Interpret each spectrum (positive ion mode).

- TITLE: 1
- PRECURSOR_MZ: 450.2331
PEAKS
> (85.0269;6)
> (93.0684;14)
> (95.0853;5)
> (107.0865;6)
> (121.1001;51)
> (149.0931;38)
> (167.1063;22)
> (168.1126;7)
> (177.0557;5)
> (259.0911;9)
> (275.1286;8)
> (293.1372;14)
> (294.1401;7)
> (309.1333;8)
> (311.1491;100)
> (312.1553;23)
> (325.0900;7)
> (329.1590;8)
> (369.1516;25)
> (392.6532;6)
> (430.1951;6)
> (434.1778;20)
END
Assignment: C20H36NO10+; most likely C20H32O10 as [M+NH4]+. No structure assigned. Some main peaks are unassigned, so the spectrum may be mixed. Retention time: 3.2 min.

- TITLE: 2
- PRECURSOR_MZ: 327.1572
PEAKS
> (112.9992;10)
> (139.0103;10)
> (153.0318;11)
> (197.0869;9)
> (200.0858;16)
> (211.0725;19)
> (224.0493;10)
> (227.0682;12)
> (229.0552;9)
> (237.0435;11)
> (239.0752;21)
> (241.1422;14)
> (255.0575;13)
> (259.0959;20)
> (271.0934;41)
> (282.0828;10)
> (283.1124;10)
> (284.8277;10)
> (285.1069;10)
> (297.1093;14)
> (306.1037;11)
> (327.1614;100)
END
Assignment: The ion is C20H23O4+. This scan alone may not settle the call. Retention time: 3.1 min.

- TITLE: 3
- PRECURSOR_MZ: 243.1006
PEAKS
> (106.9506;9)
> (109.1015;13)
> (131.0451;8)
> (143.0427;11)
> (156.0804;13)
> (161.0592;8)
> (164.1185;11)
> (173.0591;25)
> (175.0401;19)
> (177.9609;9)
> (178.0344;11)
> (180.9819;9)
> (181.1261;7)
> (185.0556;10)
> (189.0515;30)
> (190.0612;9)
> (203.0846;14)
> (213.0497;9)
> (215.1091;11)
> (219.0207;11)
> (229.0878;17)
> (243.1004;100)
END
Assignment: The ion is C15H15O3+. This scan alone may not settle the call. Retention time: 3.3 min.

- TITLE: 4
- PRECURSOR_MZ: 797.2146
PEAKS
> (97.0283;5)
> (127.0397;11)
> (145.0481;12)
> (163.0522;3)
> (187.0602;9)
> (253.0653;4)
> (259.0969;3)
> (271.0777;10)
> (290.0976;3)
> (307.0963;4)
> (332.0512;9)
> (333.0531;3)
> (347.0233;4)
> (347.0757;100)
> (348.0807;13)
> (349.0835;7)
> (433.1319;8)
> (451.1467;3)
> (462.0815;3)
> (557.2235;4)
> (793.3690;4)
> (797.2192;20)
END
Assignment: C35H41O21+; most likely C35H40O21 as [M+H]+. No structure assigned. (p = 0.86). Retention time: 3.4 min.

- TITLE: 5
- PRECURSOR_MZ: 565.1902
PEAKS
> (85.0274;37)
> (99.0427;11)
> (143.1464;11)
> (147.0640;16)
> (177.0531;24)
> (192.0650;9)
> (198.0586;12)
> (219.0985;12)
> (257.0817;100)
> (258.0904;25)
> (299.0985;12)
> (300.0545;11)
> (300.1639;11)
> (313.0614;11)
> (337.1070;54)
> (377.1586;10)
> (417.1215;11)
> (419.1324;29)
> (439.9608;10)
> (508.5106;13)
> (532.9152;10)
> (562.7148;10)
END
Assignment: Tentative composition C27H33O13+. (p = 0.81). Retention time: 3.4 min.
Candidates for C27H32O13 [M+H]+, with the chance of each: Pinocembrin 7-rhamnosylglucoside, CC1OC(OC2C(Oc3cc(O)c4c(c3)OC(c3ccccc3)CC4=O)OC(CO)C(O)C2O)C(O)C(O)C1O: 0.20 | CC1OC(OCC2OC(Oc3cc(O)c4c(c3)OC(c3ccccc3)CC4=O)C(O)C(O)C2O)C(O)C(O)C1O: 0.17 | CC1OC(OC2C(O)C(CO)OC(Oc3cc(O)c4c(c3)OC(c3ccccc3)CC4=O)C2O)C(O)C(O)C1O: 0.05 | other: 0.58

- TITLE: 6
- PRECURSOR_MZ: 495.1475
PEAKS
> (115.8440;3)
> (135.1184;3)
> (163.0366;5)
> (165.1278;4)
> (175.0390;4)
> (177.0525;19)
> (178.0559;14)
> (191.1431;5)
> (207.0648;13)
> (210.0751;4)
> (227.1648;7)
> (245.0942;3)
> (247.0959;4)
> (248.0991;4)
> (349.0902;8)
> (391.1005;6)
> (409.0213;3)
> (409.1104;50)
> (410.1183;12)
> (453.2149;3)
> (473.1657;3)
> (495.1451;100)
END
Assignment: Tentative composition C21H28NaO12+. (p = 0.57). Retention time: 2.9 min.
Candidates for C21H28O12 [M+Na]+, with the chance of each: COc1cc(C=CC(=O)OCC2OC(OC(C)(C)C(=O)O)C(O)C(O)C2O)cc(OC)c1O: 0.19 | other: 0.81

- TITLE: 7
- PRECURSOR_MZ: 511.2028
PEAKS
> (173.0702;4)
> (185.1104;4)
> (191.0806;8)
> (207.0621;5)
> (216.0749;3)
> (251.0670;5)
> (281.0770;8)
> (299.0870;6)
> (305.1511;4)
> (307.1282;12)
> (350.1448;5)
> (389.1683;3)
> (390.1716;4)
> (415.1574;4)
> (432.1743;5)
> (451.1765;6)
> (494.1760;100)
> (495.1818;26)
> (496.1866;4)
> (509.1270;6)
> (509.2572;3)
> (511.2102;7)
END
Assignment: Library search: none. Tentative formulas, best first: C23H29F2N4O7+ 0.15; C26H31N4O5S+ 0.09. Losses from the precursor: NH3 to 494.1760. Retention time: 3.1 min.

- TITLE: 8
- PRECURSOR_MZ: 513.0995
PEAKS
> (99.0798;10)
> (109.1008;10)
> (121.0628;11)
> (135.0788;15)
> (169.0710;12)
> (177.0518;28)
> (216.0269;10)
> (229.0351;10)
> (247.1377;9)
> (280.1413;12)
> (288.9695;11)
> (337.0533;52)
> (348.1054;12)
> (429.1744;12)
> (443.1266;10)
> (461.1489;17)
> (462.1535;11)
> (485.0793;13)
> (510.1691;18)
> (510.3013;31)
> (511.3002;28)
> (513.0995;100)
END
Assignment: Tentative composition C23H22NaO12+. Retention time: 3.4 min.

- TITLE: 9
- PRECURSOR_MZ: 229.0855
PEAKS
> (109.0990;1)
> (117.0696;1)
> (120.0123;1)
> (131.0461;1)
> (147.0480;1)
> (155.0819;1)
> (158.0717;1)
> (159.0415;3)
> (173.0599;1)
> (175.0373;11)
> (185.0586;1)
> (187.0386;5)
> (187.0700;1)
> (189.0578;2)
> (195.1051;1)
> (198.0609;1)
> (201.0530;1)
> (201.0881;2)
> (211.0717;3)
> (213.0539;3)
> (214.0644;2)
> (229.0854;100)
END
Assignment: C14H13O3+; most likely C14H12O3 as [M+H]+. No structure assigned. This scan alone may not settle the call. (p = 0.80). Retention time: 3.2 min.
Candidates for C14H12O3 [M+H]+, with the chance of each: Seselin, CC1(C)C=Cc2c(ccc3ccc(=O)oc23)O1: 0.08 | angenomalin, C=C(C)C1Cc2c(ccc3ccc(=O)oc23)O1: 0.07 | other: 0.85

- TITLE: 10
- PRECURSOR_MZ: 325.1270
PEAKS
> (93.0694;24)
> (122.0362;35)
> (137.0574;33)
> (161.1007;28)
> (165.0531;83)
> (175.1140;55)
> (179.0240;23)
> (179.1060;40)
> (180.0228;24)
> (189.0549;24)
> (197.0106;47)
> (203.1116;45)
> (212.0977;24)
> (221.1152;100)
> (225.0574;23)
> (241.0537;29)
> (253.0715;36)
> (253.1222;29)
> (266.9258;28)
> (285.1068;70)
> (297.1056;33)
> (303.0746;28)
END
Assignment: Tentative composition C16H21O7+. This scan alone may not settle the call. Some main peaks are unassigned, so the spectrum may be mixed. Retention time: 3.0 min.

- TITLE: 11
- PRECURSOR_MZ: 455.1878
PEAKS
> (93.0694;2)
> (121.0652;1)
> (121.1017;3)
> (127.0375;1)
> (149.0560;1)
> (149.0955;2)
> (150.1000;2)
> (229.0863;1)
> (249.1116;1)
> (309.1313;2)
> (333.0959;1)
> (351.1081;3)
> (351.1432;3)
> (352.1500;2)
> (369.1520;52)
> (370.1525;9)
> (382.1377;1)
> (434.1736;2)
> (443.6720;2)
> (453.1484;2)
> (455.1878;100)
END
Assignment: Tentative composition C20H32NaO10+. (p = 0.69). Retention time: 3.2 min.

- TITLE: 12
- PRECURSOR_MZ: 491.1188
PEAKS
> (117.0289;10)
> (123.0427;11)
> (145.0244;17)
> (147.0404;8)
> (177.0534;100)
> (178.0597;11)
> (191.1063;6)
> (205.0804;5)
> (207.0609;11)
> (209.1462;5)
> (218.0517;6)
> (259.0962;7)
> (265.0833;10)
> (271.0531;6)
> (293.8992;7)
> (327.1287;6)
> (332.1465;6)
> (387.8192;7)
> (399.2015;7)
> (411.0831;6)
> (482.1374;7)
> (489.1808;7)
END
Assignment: The ion is C23H23O12+. This scan alone may not settle the call. (p = 0.91). Retention time: 3.4 min.

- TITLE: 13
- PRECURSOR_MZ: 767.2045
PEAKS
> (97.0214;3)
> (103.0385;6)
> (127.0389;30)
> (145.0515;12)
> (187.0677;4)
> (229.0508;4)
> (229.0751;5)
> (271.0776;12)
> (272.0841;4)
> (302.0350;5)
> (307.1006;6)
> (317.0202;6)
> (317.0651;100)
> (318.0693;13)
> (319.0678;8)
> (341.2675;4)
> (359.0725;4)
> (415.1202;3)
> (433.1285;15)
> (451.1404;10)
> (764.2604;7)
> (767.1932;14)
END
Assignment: C34H39O20+; most likely C34H38O20 as [M+H]+. No structure assigned. (p = 0.81). Retention time: 3.3 min.
Candidates for C34H38O20 [M+H]+, with the chance of each: COc1cc(-c2oc3cc(O)cc(O)c3c(=O)c2OC2OC(COC(=O)CC(C)(O)CC(=O)O)C(O)C(O)C2OC2OC(C)C(=O)C(O)C2O)ccc1O (in silico): 0.11 | other: 0.89

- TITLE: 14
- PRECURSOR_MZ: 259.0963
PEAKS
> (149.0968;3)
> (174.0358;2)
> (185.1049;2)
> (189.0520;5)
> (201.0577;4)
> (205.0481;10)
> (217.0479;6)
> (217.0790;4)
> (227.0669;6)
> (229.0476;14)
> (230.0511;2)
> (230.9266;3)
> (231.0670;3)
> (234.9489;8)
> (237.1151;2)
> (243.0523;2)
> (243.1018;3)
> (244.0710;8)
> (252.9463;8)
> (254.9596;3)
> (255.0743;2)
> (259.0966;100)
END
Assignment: The ion is C15H15O4+. Retention time: 3.2 min.

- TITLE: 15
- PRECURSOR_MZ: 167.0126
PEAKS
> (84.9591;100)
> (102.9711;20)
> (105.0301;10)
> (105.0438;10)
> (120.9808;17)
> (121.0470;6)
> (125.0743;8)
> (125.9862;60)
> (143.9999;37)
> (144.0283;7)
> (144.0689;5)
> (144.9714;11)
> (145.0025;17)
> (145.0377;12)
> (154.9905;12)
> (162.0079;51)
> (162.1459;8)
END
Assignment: Probably not a sample metabolite as such: manganese adduct ion, MnC6H10NO+. (p = 0.63). Retention time: 3.5 min.

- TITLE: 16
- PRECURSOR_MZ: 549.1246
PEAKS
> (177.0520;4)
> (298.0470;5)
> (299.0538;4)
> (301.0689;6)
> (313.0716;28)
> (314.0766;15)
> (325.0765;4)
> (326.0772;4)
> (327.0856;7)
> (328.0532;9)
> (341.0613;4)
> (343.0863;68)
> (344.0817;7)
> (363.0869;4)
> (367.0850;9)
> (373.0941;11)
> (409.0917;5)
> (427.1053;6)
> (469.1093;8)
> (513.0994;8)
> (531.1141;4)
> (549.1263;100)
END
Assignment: C25H25O14+; most likely C25H24O14 as [M+H]+. No structure assigned. (p = 0.96). Retention time: 2.9 min.

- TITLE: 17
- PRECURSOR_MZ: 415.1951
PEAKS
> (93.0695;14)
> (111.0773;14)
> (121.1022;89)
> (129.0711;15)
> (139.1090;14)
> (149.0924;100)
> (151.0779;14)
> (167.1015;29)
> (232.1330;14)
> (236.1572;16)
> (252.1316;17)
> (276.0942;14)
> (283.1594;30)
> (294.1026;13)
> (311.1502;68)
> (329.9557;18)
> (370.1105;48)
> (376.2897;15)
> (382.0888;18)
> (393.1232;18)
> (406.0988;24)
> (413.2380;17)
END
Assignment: The ion is C20H31O9+. This scan alone may not settle the call. Some main peaks are unassigned, so the spectrum may be mixed. Retention time: 3.2 min.

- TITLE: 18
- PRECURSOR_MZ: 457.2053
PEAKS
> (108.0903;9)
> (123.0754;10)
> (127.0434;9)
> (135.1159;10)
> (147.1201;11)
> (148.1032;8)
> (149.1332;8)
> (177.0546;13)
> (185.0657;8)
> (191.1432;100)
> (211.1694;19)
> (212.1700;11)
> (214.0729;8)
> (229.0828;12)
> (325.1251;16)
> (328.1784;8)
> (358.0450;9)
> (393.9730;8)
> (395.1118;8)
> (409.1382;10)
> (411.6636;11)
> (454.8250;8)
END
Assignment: Tentative composition C22H33O10+. (p = 0.65). Retention time: 3.4 min.

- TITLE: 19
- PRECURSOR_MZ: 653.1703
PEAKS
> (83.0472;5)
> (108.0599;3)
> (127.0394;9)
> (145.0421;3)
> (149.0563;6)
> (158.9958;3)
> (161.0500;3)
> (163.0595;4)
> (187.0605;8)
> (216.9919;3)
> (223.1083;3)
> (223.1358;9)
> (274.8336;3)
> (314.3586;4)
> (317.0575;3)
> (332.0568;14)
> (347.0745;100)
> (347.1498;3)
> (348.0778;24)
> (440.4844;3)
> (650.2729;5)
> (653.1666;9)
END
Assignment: C29H33O17+; most likely C29H32O17 as [M+H]+. No structure assigned. (p = 0.73). Retention time: 3.1 min.

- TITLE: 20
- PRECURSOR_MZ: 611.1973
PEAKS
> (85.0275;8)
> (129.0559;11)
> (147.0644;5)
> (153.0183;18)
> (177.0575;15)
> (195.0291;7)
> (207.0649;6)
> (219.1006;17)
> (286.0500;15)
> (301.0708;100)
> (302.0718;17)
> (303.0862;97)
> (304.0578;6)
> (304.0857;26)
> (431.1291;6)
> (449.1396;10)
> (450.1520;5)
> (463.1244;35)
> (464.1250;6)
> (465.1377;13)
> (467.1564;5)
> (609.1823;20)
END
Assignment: Likely Hesperidin, COc1ccc(C2CC(=O)c3c(O)cc(OC4OC(COC5OC(C)C(O)C(O)C5O)C(O)C(O)C4O)cc3O2)cc1O or a close isomer (C28H34O15, [M+H]+). (p = 0.80). Retention time: 3.0 min.
Candidates for C28H34O15 [M+H]+, with the chance of each: Hesperidin, COc1ccc(C2CC(=O)c3c(O)cc(OC4OC(COC5OC(C)C(O)C(O)C5O)C(O)C(O)C4O)cc3O2)cc1O: 0.34 | Neohesperidin, COc1ccc(C2CC(=O)c3c(O)cc(OC4OC(CO)C(O)C(O)C4OC4OC(C)C(O)C(O)C4O)cc3O2)cc1O: 0.04 | Clematin, COc1cc(C2CC(=O)c3c(O)cc(OC4OC(COC5OC(C)C(O)C(O)C5O)C(O)C(O)C4O)cc3O2)ccc1O: 0.04 | COc1ccc(C=CC(=O)c2c(O)cc(OC3OC(CO)C(O)C(O)C3OC3OC(C)C(O)C(O)C3O)cc2O)cc1O: 0.04 | other: 0.54

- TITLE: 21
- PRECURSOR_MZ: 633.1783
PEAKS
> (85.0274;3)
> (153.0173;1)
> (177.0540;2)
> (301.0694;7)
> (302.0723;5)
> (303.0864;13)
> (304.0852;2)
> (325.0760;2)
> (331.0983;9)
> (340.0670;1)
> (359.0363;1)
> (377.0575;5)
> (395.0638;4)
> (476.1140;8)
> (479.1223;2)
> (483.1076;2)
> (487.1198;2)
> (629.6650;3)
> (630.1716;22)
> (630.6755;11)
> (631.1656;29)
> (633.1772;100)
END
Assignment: The ion is C28H34NaO15+. Retention time: 2.9 min.

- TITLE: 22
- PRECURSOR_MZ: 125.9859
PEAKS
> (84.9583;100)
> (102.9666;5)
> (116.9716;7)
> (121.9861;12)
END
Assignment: Probably not a sample metabolite as such: calcium adduct ion, CaC3H4NO2+. This scan alone may not settle the call. (p = 0.85). Retention time: 3.4 min.

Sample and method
Organism: Citrus sinensis
Instrument: maXis 4G
Preparation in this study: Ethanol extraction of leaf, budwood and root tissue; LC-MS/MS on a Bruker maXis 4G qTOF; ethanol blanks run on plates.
Health: Survivor
Material: Leaf
Disease rating: 2
Extract: ethanol
Genotype: rootstock Swingle
Strain: Hamlin scion
Setting: orchard grove
Study: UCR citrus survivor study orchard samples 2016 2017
